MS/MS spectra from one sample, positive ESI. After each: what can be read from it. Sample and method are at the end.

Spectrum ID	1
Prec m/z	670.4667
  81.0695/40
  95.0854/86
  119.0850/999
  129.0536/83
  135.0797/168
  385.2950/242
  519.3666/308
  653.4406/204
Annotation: Tentative composition C40H64NO7+. tR 19.2 min.
Chance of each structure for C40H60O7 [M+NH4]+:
CCCCCCCCCCCCCCCC(=O)OCC(O)C1OC(c2ccc(C)c(C)c2)OC2COC(c3ccc(C)c(C)c3)OC21 (in silico), p=0.11
CCCCCCCCCCCCCCCC(=O)OC(CO)C1OC(c2ccc(C)c(C)c2)OC2COC(c3ccc(C)c(C)c3)OC21 (in silico), p=0.03
something else, p=0.86
Assigned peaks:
m/z 81.0695 C6H9+
m/z 95.0854 C7H11+
m/z 119.0850 C9H11+
m/z 129.0536 C6H9O3+
m/z 135.0797 C9H11O+
m/z 385.2950 C22H41O5+
m/z 519.3666 C31H51O6+ (C9H13NO lost)
m/z 653.4406 C40H61O7+ (NH3 lost)

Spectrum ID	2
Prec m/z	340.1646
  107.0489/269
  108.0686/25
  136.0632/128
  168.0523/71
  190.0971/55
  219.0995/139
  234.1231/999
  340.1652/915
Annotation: Likely formula C19H21N3O3 ([M+H]+, ion C19H22N3O3+). tR 6.1 min.
Assigned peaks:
m/z 107.0489 C7H7O+
m/z 190.0971 C10H12N3O+ (C9H10O2 lost)
m/z 234.1231 C12H16N3O2+ (C7H6O lost)
m/z 340.1652 precursor

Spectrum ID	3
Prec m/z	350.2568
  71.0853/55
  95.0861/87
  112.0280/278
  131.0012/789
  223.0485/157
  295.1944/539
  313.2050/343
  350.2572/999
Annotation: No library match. No formula scored well. By mass alone: 95.0861 C7H11+, 71.0853 C5H11+. tR 14.7 min.

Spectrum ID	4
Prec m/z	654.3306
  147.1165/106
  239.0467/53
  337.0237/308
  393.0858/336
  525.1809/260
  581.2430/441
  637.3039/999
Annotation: [M+NH4]+ of C33H50O8P2; best candidate, uncertain: CC(C)(C)c1ccc(OP2(=O)OCC3(CO2)COP(=O)(Oc2ccc(C(C)(C)C)cc2C(C)(C)C)OC3)c(C(C)(C)C)c1. tR 15.8 min.
Chance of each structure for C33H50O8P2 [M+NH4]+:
CC(C)(C)c1ccc(OP2(=O)OCC3(CO2)COP(=O)(Oc2ccc(C(C)(C)C)cc2C(C)(C)C)OC3)c(C(C)(C)C)c1, p=0.66
something else, p=0.34
Assigned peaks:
m/z 147.1165 C11H15+
m/z 393.0858 C15H23O8P2+
m/z 525.1809 C25H35O8P2+ (C8H19N lost)
m/z 581.2430 C29H43O8P2+ (C4H11N lost)
m/z 637.3039 C33H51O8P2+ (NH3 lost)

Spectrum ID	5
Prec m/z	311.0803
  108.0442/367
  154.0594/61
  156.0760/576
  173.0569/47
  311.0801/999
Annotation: Likely Sulfadimethoxine, COc1cc(NS(=O)(=O)c2ccc(N)cc2)nc(OC)n1 (C12H14N4O4S, [M+H]+). tR 6.1 min.
Chance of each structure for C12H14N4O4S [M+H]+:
Sulfadimethoxine, COc1cc(NS(=O)(=O)c2ccc(N)cc2)nc(OC)n1, p=0.81
Sulfadoxine, COc1ncnc(NS(=O)(=O)c2ccc(N)cc2)c1OC, p=0.10
sulphamoprine, COc1cc(OC)nc(NS(=O)(=O)c2ccc(N)cc2)n1, p=0.06
something else, p=0.03
Assigned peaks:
m/z 108.0442 C6H6NO+
m/z 154.0594 C6H8N3O2+ (piece *Nc1cc(OC)nc(OC)n1)
m/z 156.0760 C6H10N3O2+ (piece *Nc1cc(OC)nc(OC)n1)
m/z 173.0569 C6H9N2O4+ (C6H6N2S lost)
m/z 311.0801 precursor

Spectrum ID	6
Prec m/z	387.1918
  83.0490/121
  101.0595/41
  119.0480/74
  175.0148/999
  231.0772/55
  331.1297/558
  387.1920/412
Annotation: Tentative composition C21H27N2O5+. tR 10.0 min.
Assigned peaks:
m/z 83.0490 C5H7O+
m/z 101.0595 C5H9O2+
m/z 119.0480 C8H7O+
m/z 231.0772 C12H11N2O3+ (C9H16O2 lost)
m/z 331.1297 C17H19N2O5+ (C4H8 lost)
m/z 387.1920 precursor

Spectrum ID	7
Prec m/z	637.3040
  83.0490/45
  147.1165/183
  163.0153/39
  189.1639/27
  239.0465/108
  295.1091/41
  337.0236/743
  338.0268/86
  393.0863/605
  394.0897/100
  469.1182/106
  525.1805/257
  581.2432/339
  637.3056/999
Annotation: Tentative composition C33H51O8P2+. This scan alone may not settle the call. tR 15.8 min.
Assigned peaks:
m/z 83.0490 C5H7O+
m/z 147.1165 C11H15+
m/z 163.0153 C5H8O4P+
m/z 393.0863 C15H23O8P2+
m/z 469.1182 C21H27O8P2+ (C12H24 lost)
m/z 525.1805 C25H35O8P2+ (C8H16 lost)
m/z 581.2432 C29H43O8P2+ (C4H8 lost)
m/z 637.3056 precursor

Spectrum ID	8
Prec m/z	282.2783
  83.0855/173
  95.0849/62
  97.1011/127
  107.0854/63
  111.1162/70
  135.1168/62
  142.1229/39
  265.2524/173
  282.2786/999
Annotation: A weak lead: FA 18:1 amide, C18H35NO, [M+H]+. tR 14.8 min.
Assigned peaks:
m/z 83.0855 C6H11+ (C12H25NO lost)
m/z 95.0849 C7H11+ (C11H25NO lost)
m/z 97.1011 C7H13+ (C11H23NO lost)
m/z 107.0854 C8H11+ (C10H25NO lost)
m/z 111.1162 C8H15+ (C10H21NO lost)
m/z 135.1168 C10H15+ (C8H21NO lost)
m/z 142.1229 C8H16NO+ (C10H20 lost)
m/z 265.2524 C18H33O+ (NH3 lost)
m/z 282.2786 precursor

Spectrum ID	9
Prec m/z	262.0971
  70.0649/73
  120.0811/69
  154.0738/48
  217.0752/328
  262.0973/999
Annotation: Likely formula C16H11N3O ([M+H]+, ion C16H12N3O+). tR 4.5 min.
Assigned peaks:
m/z 217.0752 C15H9N2+ (CH3NO lost)
m/z 262.0973 precursor

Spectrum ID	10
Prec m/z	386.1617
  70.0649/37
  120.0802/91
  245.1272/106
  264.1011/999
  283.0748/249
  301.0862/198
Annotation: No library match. Tentative formulas, best first: C21H24NO6+ (score 0.31, explains 100%); C18H28NO6S+ (score 0.19, explains 100%). tR 4.7 min.

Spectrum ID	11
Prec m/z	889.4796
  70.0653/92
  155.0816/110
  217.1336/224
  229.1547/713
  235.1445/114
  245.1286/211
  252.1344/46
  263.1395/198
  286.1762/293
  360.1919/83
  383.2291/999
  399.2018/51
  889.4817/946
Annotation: Tentatively CCC(C)C(NC(=O)C1CCCN1C(=O)CNC(=O)C1CCCN1C(=O)C(Cc1ccccc1)NC(=O)C1CCCN1C(=O)C(Cc1ccc(O)cc1)NC(=O)C(N)C(C)C)C(=O)O or a related isomer (C46H64N8O10, [M+H]+). tR 6.7 min.
Chance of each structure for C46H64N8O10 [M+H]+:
CCC(C)C(NC(=O)C1CCCN1C(=O)CNC(=O)C1CCCN1C(=O)C(Cc1ccccc1)NC(=O)C1CCCN1C(=O)C(Cc1ccc(O)cc1)NC(=O)C(N)C(C)C)C(=O)O, p=0.37
CCC(C)C(NC(=O)C1CCCN1C(=O)CNC(=O)C1CCCN1C(=O)C(Cc1ccccc1)NC(=O)C1CCCN1C(=O)C(NC(=O)C(N)Cc1ccc(O)cc1)C(C)C)C(=O)O (in silico), p=0.03
something else, p=0.60
Assigned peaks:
m/z 70.0653 C4H8N+
m/z 155.0816 C7H11N2O2+
m/z 217.1336 C13H17N2O+
m/z 229.1547 C11H21N2O3+
m/z 235.1445 C13H19N2O2+
m/z 252.1344 C12H18N3O3+
m/z 889.4817 precursor

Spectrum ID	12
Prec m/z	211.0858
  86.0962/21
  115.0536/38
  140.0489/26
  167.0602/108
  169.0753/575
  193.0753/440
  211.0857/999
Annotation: Likely 1-acetyl beta carboline, CC(=O)c1nccc2c1[nH]c1ccccc12 (C13H10N2O, [M+H]+). tR 7.6 min.
Chance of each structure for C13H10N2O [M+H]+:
1-acetyl beta carboline, CC(=O)c1nccc2c1[nH]c1ccccc12, p=0.74
1-(3H-benzo[e]benzimidazol-2-yl)ethanone, CC(=O)c1nc2c(ccc3ccccc32)[nH]1, p=0.05
something else, p=0.21
Assigned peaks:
m/z 115.0536 C9H7+ (C4H4N2O lost)
m/z 140.0489 C10H6N+ (C3H5NO lost)
m/z 167.0602 C11H7N2+ (C2H4O lost)
m/z 169.0753 C11H9N2+ (C2H2O lost)
m/z 193.0753 C13H9N2+ (H2O lost)
m/z 211.0857 precursor

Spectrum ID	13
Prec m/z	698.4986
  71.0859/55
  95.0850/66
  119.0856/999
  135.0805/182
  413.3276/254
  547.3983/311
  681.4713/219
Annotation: Tentative composition C42H68NO7+. tR 20.0 min.
Chance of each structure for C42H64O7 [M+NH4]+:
CCCCCCCCCCCCCCCCCC(=O)OCC(O)C1OC(c2ccc(C)c(C)c2)OC2COC(c3ccc(C)c(C)c3)OC21, p=0.33
something else, p=0.67
Assigned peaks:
m/z 71.0859 C5H11+
m/z 95.0850 C7H11+
m/z 119.0856 C9H11+
m/z 135.0805 C9H11O+
m/z 413.3276 C24H45O5+
m/z 547.3983 C33H55O6+ (C9H13NO lost)
m/z 681.4713 C42H65O7+ (NH3 lost)

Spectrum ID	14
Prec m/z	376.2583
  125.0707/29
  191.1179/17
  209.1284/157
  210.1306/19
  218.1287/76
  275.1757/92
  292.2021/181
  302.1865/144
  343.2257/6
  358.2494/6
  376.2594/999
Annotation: [M+H]+ of C21H33N3O3; best candidate, uncertain: CC(C)(C)C(=O)Nc1cc(NC(=O)C(C)(C)C)cc(NC(=O)C(C)(C)C)c1. tR 9.5 min.
Chance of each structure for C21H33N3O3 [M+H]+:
CC(C)(C)C(=O)Nc1cc(NC(=O)C(C)(C)C)cc(NC(=O)C(C)(C)C)c1, p=0.69
something else, p=0.31
Assigned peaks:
m/z 125.0707 C6H9N2O+
m/z 191.1179 C11H15N2O+ (C10H19NO2 lost)
m/z 209.1284 C11H17N2O2+ (C10H17NO lost)
m/z 218.1287 C12H16N3O+ (C9H18O2 lost)
m/z 275.1757 C16H23N2O2+ (C5H11NO lost)
m/z 302.1865 C17H24N3O2+ (C4H10O lost)
m/z 376.2594 precursor

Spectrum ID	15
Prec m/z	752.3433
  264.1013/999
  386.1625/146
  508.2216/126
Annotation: Tentative composition C35H51N7NaO8S+. Another ion of the same compound would help confirm this. tR 4.6 min.

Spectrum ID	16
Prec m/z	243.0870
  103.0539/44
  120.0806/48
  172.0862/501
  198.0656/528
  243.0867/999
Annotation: [M+H]+ of C12H10N4O2; probably lumichrome, Cc1cc2nc3[nH]c(=O)[nH]c(=O)c3nc2cc1C or a near isomer. tR 5.4 min.
Chance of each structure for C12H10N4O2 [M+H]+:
lumichrome, Cc1cc2nc3[nH]c(=O)[nH]c(=O)c3nc2cc1C, p=0.29
something else, p=0.71
Assigned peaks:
m/z 103.0539 C8H7+ (C4H4N4O2 lost)
m/z 172.0862 C10H10N3+ (C2HNO2 lost)
m/z 198.0656 C11H8N3O+ (CH3NO lost)
m/z 243.0867 precursor

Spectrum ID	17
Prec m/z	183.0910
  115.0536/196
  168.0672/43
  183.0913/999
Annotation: Likely Harman, Cc1nccc2c1[nH]c1ccccc12 (C12H10N2, [M+H]+). tR 4.0 min.
Chance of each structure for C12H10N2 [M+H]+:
Harman, Cc1nccc2c1[nH]c1ccccc12, p=0.74
something else, p=0.26
Assigned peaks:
m/z 115.0536 C9H7+ (C3H4N2 lost)
m/z 183.0913 precursor

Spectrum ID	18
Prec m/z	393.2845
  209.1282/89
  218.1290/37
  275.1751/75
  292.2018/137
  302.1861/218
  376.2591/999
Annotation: [M+NH4]+ of C21H33N3O3; best candidate, uncertain: CC(C)(C)C(=O)Nc1cc(NC(=O)C(C)(C)C)cc(NC(=O)C(C)(C)C)c1. tR 9.6 min.
Chance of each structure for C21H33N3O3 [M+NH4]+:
CC(C)(C)C(=O)Nc1cc(NC(=O)C(C)(C)C)cc(NC(=O)C(C)(C)C)c1, p=0.65
N-[3,5-bis(2-methylbutanoylamino)phenyl]-2-methylbutanamide, CCC(C)C(=O)Nc1cc(NC(=O)C(C)CC)cc(NC(=O)C(C)CC)c1, p=0.05
something else, p=0.30
Assigned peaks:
m/z 209.1282 C11H17N2O2+ (C10H20N2O lost)
m/z 275.1751 C16H23N2O2+ (C5H14N2O lost)
m/z 292.2018 C16H26N3O2+ (C5H11NO lost)
m/z 376.2591 C21H34N3O3+ (NH3 lost)

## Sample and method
Acquired on: impact II
Medium: LB
Time: 24 h
Extract: ethyl acetate liquid-liquid
Dose: 30 uM
Run type: medium control
Data set: Burkholderia trimethoprim SCFM2vsLB
